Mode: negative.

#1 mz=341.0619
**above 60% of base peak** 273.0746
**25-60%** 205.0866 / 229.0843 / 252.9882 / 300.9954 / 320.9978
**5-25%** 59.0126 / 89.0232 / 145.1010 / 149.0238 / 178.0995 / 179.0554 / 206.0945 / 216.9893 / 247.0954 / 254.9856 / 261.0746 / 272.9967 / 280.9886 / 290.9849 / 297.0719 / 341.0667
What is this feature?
No confident formula. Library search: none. The spectrum may be mixed. tR 6.4 min. Collision energy 40.

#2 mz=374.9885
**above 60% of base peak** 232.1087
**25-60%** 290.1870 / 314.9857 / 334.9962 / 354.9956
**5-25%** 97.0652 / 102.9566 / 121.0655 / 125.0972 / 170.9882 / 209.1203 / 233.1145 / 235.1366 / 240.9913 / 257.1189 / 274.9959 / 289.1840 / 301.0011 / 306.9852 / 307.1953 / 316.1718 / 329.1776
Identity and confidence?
No confident formula. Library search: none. The spectrum may be mixed. tR 6.4 min. Collision energy 40.

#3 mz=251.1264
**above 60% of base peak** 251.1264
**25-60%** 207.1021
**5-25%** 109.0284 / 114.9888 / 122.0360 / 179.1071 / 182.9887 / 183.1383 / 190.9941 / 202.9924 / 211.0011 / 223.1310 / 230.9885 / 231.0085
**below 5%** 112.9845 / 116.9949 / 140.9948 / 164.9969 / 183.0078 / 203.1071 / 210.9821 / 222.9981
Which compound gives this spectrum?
No confident formula. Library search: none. The spectrum may be mixed. tR 6.5 min. Collision energy 40.

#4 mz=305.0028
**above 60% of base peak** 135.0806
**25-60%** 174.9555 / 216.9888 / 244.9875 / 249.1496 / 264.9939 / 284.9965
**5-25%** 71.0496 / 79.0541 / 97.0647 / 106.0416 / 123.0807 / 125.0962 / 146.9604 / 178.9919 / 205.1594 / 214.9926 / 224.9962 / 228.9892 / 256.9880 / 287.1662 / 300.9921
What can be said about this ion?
No confident formula. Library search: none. The spectrum may be mixed. tR 6.4 min. Collision energy 40.

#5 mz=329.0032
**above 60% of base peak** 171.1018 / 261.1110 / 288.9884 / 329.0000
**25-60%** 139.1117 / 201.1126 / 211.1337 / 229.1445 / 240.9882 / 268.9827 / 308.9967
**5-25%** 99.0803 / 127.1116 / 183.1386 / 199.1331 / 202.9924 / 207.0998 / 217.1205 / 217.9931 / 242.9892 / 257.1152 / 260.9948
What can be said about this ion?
No confident formula. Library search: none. The spectrum may be mixed. tR 6.5 min. Collision energy 40.

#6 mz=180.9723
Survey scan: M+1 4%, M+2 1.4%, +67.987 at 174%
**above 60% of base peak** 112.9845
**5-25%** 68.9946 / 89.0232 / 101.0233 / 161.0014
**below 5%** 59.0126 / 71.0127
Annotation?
No confident formula. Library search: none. tR 6.4 min. Collision energy 40.

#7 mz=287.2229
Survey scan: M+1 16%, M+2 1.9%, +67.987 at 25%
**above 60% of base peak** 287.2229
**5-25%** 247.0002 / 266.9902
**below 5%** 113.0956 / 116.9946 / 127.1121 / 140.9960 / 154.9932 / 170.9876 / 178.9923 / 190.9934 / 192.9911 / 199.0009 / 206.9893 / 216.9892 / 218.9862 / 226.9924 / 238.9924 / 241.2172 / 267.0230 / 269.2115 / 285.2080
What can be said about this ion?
Mass differences fit H2O to 269.2115. No confident formula. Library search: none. tR 6.4 min. Collision energy 40.

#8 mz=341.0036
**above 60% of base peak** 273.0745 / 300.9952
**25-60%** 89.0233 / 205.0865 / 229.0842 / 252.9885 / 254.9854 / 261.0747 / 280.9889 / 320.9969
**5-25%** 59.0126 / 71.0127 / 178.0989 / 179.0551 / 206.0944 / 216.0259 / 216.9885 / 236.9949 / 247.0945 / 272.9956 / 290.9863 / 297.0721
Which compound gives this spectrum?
No confident formula. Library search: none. The spectrum may be mixed. tR 6.5 min. Collision energy 40.

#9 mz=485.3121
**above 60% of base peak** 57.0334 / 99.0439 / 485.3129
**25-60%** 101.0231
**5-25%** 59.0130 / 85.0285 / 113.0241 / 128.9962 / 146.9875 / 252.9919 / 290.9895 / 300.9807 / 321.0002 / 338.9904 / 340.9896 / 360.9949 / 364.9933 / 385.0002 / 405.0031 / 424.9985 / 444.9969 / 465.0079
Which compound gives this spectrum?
No confident formula. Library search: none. The spectrum may be mixed. tR 6.4 min. Collision energy 40.

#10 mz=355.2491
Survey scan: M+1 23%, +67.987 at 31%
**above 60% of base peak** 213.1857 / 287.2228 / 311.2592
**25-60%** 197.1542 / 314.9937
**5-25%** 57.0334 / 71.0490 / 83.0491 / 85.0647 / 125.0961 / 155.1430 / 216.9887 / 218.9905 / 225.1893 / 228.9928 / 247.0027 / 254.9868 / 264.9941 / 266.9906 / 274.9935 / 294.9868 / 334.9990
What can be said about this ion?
No confident formula. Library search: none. tR 6.5 min. Collision energy 40.

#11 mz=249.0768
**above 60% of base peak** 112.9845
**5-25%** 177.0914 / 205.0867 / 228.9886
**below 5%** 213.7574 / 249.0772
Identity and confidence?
Likely formula C13H14O5 ([M-H]-, ion C13H13O5-). Much of the strong signal is not assigned to this ion. The spectrum may be mixed. tR 6.5 min. Collision energy 40.

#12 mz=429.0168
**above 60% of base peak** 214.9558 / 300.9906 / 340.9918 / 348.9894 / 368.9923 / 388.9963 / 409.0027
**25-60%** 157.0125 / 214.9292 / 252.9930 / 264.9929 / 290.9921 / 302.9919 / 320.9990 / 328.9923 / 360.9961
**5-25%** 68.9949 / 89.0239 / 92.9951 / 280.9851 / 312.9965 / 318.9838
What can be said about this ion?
Mass differences fit C2H4O2 to 368.9923. No confident formula. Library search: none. The spectrum may be mixed. tR 6.5 min. Collision energy 40.

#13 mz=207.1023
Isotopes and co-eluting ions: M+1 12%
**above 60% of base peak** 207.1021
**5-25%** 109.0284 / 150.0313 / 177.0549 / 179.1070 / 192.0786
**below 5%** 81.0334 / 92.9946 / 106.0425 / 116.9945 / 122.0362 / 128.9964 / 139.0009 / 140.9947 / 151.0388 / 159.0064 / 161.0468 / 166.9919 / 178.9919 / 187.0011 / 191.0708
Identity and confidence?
Best ion formula, uncertain: C12H15O3-. Estimated probability 0.79. tR 6.4 min. Collision energy 40.
Fragment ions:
207.1021 = C12H15O3- (precursor)
192.0786 = C11H12O3-•
191.0708 = C11H11O3- (CH4 lost)
179.1070 = C11H15O2- (CO lost)
177.0549 = C10H9O3- (C2H6 lost)
151.0388 = C8H7O3- (C4H8 lost)
150.0313 = C8H6O3-•
122.0362 = C7H6O2-•
109.0284 = C6H5O2- (C6H10O lost)
81.0334 = C5H5O- (C7H10O2 lost)

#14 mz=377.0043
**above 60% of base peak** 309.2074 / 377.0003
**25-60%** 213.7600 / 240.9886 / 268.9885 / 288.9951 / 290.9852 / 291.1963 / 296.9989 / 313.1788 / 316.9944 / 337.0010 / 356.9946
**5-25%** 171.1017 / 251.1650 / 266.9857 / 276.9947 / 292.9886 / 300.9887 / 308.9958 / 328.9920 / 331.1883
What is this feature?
Mass differences fit HF to 356.9946. No confident formula. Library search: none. The spectrum may be mixed. tR 6.4 min. Collision energy 40.

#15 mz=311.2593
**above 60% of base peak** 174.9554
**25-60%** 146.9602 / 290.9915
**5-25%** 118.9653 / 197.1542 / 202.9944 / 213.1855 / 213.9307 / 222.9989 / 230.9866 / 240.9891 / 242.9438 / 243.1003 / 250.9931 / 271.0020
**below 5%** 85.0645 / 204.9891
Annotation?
Likely formula C19H36O3 ([M-H]-, ion C19H35O3-). Much of the strong signal is not assigned to this ion. The spectrum may be mixed. tR 6.5 min. Collision energy 40.

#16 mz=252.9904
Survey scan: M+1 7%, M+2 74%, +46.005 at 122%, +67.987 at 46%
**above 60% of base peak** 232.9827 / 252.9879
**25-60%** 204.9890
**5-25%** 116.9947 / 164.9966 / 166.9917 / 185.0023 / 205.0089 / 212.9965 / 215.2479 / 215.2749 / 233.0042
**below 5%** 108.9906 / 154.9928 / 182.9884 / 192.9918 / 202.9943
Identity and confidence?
Likely copper adduct ion: CuC9H11O3Na-. Estimated probability 0.60. tR 6.5 min. Collision energy 40.

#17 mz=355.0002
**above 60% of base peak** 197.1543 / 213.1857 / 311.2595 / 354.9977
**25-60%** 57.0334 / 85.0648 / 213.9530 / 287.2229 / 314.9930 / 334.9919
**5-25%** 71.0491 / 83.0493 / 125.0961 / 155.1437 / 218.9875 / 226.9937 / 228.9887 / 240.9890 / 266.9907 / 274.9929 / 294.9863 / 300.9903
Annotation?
Mass differences fit HF to 334.9919. No confident formula. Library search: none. The spectrum may be mixed. tR 6.4 min. Collision energy 40.

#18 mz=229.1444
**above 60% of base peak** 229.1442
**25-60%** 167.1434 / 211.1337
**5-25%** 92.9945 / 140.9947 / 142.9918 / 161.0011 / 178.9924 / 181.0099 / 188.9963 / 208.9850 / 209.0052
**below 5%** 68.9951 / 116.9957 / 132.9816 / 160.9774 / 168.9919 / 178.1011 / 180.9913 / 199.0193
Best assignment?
The ion is C12H21O4-. The spectrum may be mixed. tR 6.5 min. Collision energy 40.

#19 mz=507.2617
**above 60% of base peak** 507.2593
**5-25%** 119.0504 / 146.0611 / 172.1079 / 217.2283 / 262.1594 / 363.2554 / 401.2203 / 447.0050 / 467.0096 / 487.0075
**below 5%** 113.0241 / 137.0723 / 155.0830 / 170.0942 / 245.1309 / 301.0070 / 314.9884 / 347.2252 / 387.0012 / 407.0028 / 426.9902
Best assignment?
Best ion formula, uncertain: C28H35N4O5-. The spectrum may be mixed. tR 6.5 min. Collision energy 40.

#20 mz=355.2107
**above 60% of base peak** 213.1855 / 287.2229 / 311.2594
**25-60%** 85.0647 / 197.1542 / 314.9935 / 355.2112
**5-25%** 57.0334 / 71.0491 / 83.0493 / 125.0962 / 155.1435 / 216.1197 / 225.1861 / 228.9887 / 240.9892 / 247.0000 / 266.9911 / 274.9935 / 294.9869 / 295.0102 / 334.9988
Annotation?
Best ion formula, uncertain: C17H32NaO6-. This ion alone may not settle the call. The spectrum may be mixed. tR 6.4 min. Collision energy 40.

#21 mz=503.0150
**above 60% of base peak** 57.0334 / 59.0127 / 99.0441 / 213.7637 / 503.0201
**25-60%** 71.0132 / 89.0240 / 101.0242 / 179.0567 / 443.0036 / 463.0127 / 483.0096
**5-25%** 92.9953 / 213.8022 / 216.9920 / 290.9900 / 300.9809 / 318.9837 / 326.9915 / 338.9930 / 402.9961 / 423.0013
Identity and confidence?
No confident formula. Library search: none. The spectrum may be mixed. tR 6.5 min. Collision energy 40.

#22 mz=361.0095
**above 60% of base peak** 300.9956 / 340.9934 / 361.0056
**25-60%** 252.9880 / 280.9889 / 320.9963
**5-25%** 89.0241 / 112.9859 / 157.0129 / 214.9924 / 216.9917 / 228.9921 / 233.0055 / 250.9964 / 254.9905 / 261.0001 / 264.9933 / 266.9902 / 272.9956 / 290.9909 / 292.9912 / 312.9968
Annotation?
Likely metal adduct ion. Estimated probability 0.55. The spectrum may be mixed. tR 6.4 min. Collision energy 40.

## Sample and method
Source: Triticum aestivum
Acquired on: Thermo Q Exactive HF-X Orbitrap
Material: grain
Strain: Zhengmai 7698
Method: negative polarity, C18
Extract: 80% methanol
Sample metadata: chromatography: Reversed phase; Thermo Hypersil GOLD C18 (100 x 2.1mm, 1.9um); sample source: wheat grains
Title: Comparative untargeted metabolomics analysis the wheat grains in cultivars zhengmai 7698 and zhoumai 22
